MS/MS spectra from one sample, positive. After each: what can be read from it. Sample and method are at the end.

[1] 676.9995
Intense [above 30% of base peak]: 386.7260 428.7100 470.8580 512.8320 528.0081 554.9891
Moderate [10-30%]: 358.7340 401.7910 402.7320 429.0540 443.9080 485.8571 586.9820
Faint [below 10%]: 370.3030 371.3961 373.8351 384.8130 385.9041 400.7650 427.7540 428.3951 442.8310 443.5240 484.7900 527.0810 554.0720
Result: Reads as inorganic or metal-containing ion. RT 2641 s.

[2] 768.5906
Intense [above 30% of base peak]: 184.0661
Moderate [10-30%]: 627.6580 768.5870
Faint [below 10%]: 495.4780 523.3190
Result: Tentative composition C44H83NO7P+. RT 2642 s.

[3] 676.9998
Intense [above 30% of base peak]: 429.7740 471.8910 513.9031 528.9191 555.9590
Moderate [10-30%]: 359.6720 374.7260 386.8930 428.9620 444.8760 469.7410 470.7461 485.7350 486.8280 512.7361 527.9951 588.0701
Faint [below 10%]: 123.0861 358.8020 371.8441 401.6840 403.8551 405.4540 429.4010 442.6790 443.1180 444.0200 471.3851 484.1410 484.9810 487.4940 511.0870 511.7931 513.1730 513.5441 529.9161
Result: Reads as inorganic or metal-containing ion. RT 2643 s.

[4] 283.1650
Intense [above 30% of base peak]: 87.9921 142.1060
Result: Tentative composition C14H23N2O4+. A better scan would help confirm this. Some main peaks are unassigned, so the spectrum may be mixed. RT 2642 s.

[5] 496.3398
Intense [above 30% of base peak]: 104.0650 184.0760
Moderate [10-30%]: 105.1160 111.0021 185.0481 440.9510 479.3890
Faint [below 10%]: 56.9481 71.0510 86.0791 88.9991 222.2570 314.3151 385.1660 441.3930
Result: Tentative composition C24H51NO7P+. RT 2641 s.

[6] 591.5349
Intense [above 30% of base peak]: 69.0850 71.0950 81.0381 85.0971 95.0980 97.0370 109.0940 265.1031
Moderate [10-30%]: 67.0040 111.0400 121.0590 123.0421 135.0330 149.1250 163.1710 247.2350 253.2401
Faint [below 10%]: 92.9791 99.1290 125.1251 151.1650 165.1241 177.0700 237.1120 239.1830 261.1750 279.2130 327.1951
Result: Ion formula C38H71O4+; adduct and structure open. A better scan would help confirm this. RT 2641 s.

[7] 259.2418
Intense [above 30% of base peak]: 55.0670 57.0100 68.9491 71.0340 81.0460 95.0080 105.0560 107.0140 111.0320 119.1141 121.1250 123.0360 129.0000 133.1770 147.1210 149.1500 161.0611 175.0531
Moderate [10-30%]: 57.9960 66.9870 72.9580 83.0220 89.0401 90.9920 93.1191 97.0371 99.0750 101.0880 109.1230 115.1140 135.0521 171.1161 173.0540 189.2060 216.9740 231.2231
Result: No confident match or formula. RT 2643 s.

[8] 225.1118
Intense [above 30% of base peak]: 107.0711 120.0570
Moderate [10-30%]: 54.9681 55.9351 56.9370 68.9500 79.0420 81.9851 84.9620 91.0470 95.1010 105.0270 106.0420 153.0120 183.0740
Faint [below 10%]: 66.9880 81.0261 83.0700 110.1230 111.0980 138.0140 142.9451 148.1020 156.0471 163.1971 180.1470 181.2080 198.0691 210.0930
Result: Ion formula C12H17O4+; adduct and structure open. A better scan would help confirm this. Some main peaks are unassigned, so the spectrum may be mixed. RT 2641 s.

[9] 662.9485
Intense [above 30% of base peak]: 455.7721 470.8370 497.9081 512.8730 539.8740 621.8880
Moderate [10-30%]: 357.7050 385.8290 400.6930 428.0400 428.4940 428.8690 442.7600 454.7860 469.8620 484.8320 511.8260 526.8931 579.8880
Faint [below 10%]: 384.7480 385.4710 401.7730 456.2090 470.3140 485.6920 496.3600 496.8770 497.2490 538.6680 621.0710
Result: Reads as inorganic or metal-containing ion. RT 2642 s.

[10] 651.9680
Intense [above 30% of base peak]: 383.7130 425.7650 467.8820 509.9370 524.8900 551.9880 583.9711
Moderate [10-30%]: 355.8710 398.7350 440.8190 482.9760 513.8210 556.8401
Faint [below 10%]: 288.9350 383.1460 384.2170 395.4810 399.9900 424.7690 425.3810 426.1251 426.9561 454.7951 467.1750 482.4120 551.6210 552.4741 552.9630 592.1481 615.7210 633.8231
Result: Reads as inorganic or metal-containing ion. RT 2642 s.

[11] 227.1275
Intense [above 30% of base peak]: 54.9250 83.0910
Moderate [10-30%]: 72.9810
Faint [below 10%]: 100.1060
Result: Ion formula C12H19O4+; adduct and structure open. A better scan would help confirm this. Some main peaks are unassigned, so the spectrum may be mixed. RT 2642 s.

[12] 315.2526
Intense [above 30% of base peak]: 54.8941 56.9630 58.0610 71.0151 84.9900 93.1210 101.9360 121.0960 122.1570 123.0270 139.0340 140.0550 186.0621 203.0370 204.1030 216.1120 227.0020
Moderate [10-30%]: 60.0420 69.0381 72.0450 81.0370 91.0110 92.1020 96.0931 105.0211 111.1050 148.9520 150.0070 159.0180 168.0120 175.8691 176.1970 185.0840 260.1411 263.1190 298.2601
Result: Ion formula C18H35O4+; adduct and structure open. A better scan would help confirm this. Some main peaks are unassigned, so the spectrum may be mixed. RT 2642 s.

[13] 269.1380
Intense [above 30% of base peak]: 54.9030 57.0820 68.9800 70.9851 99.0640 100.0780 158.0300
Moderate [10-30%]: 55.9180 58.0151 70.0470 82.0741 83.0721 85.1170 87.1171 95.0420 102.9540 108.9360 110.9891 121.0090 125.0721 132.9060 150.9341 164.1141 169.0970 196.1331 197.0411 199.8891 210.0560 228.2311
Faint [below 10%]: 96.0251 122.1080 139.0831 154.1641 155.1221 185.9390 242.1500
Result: No confident match or formula. RT 2641 s.

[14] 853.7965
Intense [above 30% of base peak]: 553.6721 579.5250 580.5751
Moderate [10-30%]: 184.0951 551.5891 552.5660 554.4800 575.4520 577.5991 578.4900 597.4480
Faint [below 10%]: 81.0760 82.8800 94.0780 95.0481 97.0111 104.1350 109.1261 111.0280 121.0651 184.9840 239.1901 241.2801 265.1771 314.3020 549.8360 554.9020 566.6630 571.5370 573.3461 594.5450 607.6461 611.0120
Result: Tentative composition C52H105N2O6+. Another ion of the same compound would help confirm this. RT 2641 s.

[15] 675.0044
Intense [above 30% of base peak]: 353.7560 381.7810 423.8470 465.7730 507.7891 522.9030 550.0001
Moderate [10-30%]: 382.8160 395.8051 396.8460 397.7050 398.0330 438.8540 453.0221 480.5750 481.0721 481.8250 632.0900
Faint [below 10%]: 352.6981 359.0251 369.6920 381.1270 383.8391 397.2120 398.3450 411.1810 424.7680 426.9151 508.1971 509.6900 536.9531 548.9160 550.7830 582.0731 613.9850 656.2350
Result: Reads as inorganic or metal-containing ion. RT 2641 s.

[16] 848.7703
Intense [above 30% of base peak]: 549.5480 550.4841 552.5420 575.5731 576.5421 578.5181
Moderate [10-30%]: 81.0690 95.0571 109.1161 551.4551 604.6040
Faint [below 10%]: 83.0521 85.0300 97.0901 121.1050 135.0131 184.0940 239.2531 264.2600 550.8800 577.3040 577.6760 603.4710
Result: Tentative composition C53H102NO6+. RT 2641 s.

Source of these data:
Organism or sample type: Homo sapiens
Mass spectrometer: Orbitrap Eclipse
Material: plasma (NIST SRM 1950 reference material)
Method: MS/MS in quadrupole linear ion trap
Project: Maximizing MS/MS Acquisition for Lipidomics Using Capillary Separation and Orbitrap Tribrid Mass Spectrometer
Tags: lipidomics, nanoLC, tribrid instrument
Repository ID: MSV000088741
